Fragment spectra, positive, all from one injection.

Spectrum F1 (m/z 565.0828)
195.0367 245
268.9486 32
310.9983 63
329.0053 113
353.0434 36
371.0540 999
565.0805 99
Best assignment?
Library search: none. Candidate ion formulas, none certain: C16H27N2O16P2+, score 0.35; C27H22N2O8PS+, score 0.13. Eluted at 715 s.

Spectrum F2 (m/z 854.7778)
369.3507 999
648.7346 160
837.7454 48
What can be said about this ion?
Main product ions: 837.7454 C59H97O2+, 369.3507 C27H45+. A weak lead: CE 32:6, C59H96O2, [M+NH4]+. Confidence 0.59. Eluted at 718 s.

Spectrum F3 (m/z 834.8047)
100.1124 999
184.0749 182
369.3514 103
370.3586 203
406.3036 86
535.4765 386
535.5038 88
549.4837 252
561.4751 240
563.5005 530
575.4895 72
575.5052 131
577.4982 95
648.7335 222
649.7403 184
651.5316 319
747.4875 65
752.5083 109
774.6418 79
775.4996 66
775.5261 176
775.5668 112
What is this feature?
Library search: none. Formula: undetermined. Fragments with one fitting formula: 100.1124 C6H14N+. Eluted at 725 s.

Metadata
Species: Homo sapiens
Method: positive mode QTOF
Strain: HepG2
Material: cultured liver cells
Dataset: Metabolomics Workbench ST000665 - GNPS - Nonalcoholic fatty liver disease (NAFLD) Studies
